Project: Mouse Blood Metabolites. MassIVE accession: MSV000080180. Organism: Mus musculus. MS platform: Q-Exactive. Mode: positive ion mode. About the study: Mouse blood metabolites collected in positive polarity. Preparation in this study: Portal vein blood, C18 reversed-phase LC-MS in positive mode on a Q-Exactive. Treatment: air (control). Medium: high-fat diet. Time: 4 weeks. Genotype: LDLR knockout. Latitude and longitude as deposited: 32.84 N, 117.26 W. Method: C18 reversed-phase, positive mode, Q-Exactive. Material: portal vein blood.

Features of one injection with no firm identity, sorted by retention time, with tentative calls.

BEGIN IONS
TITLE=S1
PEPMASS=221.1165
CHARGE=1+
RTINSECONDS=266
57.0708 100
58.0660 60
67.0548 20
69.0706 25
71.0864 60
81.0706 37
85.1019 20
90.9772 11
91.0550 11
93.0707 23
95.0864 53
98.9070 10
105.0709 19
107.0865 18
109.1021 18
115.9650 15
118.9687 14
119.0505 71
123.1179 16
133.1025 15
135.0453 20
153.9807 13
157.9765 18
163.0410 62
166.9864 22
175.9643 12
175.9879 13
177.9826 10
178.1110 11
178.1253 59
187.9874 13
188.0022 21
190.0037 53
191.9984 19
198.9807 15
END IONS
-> Composition C13H17O3+; not identified further. A better scan would help confirm this.

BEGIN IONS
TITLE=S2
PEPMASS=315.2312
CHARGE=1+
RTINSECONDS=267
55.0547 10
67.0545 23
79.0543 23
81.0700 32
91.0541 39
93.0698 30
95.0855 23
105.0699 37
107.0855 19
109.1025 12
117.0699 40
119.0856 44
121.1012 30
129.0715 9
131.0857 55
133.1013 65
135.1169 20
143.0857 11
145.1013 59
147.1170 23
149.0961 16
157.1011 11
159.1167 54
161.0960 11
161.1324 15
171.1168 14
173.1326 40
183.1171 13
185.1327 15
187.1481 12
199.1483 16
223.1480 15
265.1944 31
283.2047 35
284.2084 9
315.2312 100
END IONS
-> A weak lead: FA 20:5;O methyl ester, C21H32O3, [M+H-H2O]+.
Fragment ions: 55.0547 C4H7+ | 67.0545 C5H7+ | 79.0543 C6H7+ | 81.0700 C6H9+ | 91.0541 C7H7+ | 93.0698 C7H9+ | 95.0855 C7H11+ | 105.0699 C8H9+ | 107.0855 C8H11+ | 117.0699 C9H9+ | 119.0856 C9H11+ | 121.1012 C9H13+ | 131.0857 C10H11+ | 133.1013 C10H13+ | 135.1169 C10H15+ | 143.0857 C11H11+ | 145.1013 C11H13+ | 147.1170 C11H15+ | 149.0961 C10H13O+ | 157.1011 C12H13+ | 159.1167 C12H15+ | 161.0960 C11H13O+ | 161.1324 C12H17+ | 171.1168 C13H15+ | 173.1326 C13H17+ | 183.1171 C14H15+ | 185.1327 C14H17+ | 187.1481 C14H19+ | 199.1483 C15H19+ | 265.1944 C20H25+ loss of CH6O2 | 283.2047 C20H27O+ loss of CH4O | 315.2312 C21H31O2+ (precursor)

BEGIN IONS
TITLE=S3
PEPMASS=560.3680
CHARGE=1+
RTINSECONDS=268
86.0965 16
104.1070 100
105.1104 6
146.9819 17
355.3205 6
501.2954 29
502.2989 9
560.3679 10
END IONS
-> Probably LPC 19:0, C27H56NO7P, as [M+Na]+.
Fragment ions: 86.0965 C5H12N+ | 104.1070 C5H14NO+ | 146.9819 C2H5NaO4P+ | 355.3205 C22H43O3+ | 501.2954 C24H47NaO7P+ loss of C3H9N | 560.3679 C27H56NNaO7P+ (precursor)

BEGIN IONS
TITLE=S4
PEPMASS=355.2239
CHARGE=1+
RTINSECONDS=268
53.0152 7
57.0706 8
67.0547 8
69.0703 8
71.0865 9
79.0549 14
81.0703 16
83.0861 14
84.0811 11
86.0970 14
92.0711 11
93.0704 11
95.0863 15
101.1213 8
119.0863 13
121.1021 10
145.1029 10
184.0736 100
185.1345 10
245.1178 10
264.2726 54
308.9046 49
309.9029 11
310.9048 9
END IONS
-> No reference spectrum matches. Formula: undetermined. Low-mass fragments fit 121.1021 C9H13+, 119.0863 C9H11+, 95.0863 C7H11+, 93.0704 C7H9+, 92.0711 C3H10NO2+, 86.0970 C5H12N+, 84.0811 C5H10N+, 83.0861 C6H11+, 81.0703 C6H9+, 79.0549 C6H7+, 71.0865 C5H11+, 69.0703 C5H9+, 67.0547 C5H7+, 57.0706 C4H9+.

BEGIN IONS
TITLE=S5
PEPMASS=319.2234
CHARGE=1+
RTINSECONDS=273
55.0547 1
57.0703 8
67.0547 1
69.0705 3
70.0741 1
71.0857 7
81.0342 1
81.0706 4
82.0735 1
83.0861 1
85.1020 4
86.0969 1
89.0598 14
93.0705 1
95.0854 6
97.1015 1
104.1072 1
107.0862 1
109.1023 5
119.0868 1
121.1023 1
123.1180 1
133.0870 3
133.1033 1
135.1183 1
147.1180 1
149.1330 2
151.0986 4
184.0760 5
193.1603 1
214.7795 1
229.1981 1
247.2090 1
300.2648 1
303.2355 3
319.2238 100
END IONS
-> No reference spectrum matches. Tentative formulas, best first: C15H31N2O5+ 0.33. Low-mass fragments fit 149.1330 C11H17+, 147.1180 C11H15+, 123.1180 C9H15+, 121.1023 C9H13+, 109.1023 C8H13+, 107.0862 C8H11+, 104.1072 C5H14NO+, 97.1015 C7H13+, 95.0854 C7H11+, 93.0705 C7H9+, 89.0598 C4H9O2+, 86.0969 C5H12N+, 85.1020 C6H13+, 83.0861 C6H11+, 81.0706 C6H9+, 81.0342 C5H5O+, 71.0857 C5H11+, 69.0705 C5H9+, 67.0547 C5H7+, 57.0703 C4H9+, 55.0547 C4H7+.

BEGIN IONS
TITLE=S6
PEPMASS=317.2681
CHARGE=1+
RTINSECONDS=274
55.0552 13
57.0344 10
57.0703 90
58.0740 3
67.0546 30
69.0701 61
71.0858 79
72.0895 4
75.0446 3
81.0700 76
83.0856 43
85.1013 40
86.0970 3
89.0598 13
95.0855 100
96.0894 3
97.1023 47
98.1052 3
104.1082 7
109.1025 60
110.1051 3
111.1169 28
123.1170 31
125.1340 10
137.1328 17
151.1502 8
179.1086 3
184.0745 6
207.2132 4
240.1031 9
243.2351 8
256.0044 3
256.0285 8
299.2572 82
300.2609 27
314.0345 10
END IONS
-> A weak lead: MG 15:0, C18H36O4, [M+H]+.
Fragment ions: 55.0552 C4H7+ | 57.0344 C3H5O+ | 57.0703 C4H9+ | 67.0546 C5H7+ | 69.0701 C5H9+ | 71.0858 C5H11+ | 81.0700 C6H9+ | 83.0856 C6H11+ | 85.1013 C6H13+ | 95.0855 C7H11+ | 97.1023 C7H13+ | 111.1169 C8H15+ | 123.1170 C9H15+ | 137.1328 C10H17+ | 299.2572 C18H35O3+ loss of H2O

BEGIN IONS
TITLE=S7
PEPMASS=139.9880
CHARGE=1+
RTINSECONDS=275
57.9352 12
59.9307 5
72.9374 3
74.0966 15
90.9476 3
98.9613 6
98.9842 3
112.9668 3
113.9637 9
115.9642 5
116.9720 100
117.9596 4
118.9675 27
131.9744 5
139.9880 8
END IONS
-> Likely inorganic or metal-containing ion.

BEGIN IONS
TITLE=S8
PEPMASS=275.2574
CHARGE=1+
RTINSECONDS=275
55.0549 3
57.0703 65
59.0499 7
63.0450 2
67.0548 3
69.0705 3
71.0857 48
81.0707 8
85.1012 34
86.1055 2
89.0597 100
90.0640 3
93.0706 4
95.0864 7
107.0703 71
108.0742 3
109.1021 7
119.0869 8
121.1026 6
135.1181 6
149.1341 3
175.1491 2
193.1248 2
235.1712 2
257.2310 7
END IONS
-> Likely 2-(2-dodecoxyethoxy)ethanol, CCCCCCCCCCCCOCCOCCO or a close isomer (C16H34O3, [M+H]+).
Chance of each structure for C16H34O3 [M+H]+: 2-(2-dodecoxyethoxy)ethanol, CCCCCCCCCCCCOCCOCCO, p=0.76 | other, p=0.24
Fragment ions: 57.0703 C4H9+ | 59.0499 C3H7O+ | 71.0857 C5H11+ | 81.0707 C6H9+ | 85.1012 C6H13+ | 95.0864 C7H11+ | 107.0703 C4H11O3+ | 109.1021 C8H13+

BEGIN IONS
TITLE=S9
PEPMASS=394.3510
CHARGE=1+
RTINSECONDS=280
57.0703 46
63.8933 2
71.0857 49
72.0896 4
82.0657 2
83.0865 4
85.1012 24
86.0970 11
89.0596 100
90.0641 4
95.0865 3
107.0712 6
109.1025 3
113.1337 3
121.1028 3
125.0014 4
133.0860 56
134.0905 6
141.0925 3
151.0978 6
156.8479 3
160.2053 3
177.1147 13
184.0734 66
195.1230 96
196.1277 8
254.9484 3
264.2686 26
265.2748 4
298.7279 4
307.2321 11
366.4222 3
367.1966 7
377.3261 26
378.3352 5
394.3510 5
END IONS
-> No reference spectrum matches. Formula: undetermined. Mass differences fit NH3 to 377.3261. Low-mass fragments fit 107.0712 C4H11O3+, 89.0596 C4H9O2+, 86.0970 C5H12N+, 85.1012 C6H13+, 71.0857 C5H11+, 57.0703 C4H9+.

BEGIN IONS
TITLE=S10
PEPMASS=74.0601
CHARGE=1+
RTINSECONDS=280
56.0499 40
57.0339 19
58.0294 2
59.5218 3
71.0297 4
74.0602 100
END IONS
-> C3H8NO+; most likely C3H7NO as [M+H]+. No structure assigned.
Chance of each structure for C3H7NO [M+H]+: Aminoacetone, CC(=O)CN, p=0.33 | 2-aminoprop-2-en-1-ol, C=C(N)CO, p=0.08 | Propanamide, CCC(N)=O, p=0.07 | 3-Aminopropanal, NCCC=O, p=0.03 | other, p=0.49
Fragment ions: 56.0499 C3H6N+ loss of H2O | 57.0339 C3H5O+ loss of NH3 | 58.0294 C2H4NO+ loss of CH4 | 74.0602 C3H8NO+ (precursor)

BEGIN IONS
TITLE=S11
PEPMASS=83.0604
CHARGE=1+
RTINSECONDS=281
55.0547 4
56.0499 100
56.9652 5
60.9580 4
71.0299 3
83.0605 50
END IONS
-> Tentatively Fomepizole, Cc1cn[nH]c1 (C4H6N2, [M+H]+).
Chance of each structure for C4H6N2 [M+H]+: Fomepizole, Cc1cn[nH]c1, p=0.60 | 4-methylimidazole, Cc1cnc[nH]1, p=0.05 | other, p=0.35
Fragment ions: 56.0499 C3H6N+ loss of HCN | 83.0605 C4H7N2+ (precursor)

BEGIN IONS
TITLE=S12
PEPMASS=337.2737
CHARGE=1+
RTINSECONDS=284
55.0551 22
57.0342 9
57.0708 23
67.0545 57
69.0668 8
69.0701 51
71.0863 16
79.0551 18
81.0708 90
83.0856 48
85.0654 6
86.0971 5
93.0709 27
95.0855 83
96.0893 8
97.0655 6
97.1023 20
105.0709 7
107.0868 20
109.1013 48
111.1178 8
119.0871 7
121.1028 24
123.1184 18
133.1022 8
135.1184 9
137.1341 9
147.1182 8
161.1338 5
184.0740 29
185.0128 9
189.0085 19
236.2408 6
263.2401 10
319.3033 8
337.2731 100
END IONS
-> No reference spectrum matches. Tentative formulas, best first: C21H37O3+ 0.83. Under C21H37O3+: fragments: 133.1022 C10H13+, 111.1178 C8H15+, 109.1013 C8H13+, 105.0709 C8H9+, 97.1023 C7H13+, 97.0655 C6H9O+, 95.0855 C7H11+, 93.0709 C7H9+, 85.0654 C5H9O+, 83.0856 C6H11+, 81.0708 C6H9+, 79.0551 C6H7+, 71.0863 C5H11+, 69.0701 C5H9+, 67.0545 C5H7+, 57.0708 C4H9+, 57.0342 C3H5O+, 55.0551 C4H7+.

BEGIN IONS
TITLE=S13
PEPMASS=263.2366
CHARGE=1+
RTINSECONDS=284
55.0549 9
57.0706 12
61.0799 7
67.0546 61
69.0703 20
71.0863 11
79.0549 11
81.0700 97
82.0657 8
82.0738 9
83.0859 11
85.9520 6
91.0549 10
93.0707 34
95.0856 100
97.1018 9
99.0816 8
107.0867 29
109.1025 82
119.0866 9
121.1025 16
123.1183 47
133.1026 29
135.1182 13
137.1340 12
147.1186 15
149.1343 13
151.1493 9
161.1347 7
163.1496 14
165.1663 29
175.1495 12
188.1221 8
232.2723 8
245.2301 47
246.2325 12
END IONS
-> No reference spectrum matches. Formula: undetermined. Low-mass fragments fit 151.1493 C11H19+, 119.0866 C9H11+, 107.0867 C8H11+, 99.0816 C6H11O+, 97.1018 C7H13+, 95.0856 C7H11+, 93.0707 C7H9+, 91.0549 C7H7+, 83.0859 C6H11+, 81.0700 C6H9+, 79.0549 C6H7+, 71.0863 C5H11+, 69.0703 C5H9+, 67.0546 C5H7+, 57.0706 C4H9+, 55.0549 C4H7+.

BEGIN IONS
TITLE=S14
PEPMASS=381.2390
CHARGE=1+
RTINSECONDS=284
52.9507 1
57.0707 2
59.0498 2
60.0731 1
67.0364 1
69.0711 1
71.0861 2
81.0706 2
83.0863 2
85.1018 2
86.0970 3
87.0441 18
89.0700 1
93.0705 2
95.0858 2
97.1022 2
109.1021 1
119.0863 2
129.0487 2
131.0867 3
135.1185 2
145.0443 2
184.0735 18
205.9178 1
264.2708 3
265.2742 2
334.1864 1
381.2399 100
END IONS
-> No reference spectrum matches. Tentative formulas, best first: C20H33N2O5+ 0.27. Low-mass fragments fit 131.0867 C10H11+, 119.0863 C9H11+, 109.1021 C8H13+, 97.1022 C7H13+, 95.0858 C7H11+, 93.0705 C7H9+, 89.0700 C3H9N2O+, 87.0441 C4H7O2+, 86.0970 C5H12N+, 85.1018 C6H13+, 83.0863 C6H11+, 81.0706 C6H9+, 71.0861 C5H11+, 59.0498 C3H7O+, 57.0707 C4H9+.

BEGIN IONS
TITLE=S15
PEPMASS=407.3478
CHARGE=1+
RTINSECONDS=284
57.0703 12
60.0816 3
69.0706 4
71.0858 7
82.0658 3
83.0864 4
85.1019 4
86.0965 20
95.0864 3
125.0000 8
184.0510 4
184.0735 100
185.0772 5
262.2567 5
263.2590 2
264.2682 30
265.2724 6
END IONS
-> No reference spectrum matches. Formula: undetermined. Low-mass fragments fit 86.0965 C5H12N+, 71.0858 C5H11+, 57.0703 C4H9+.
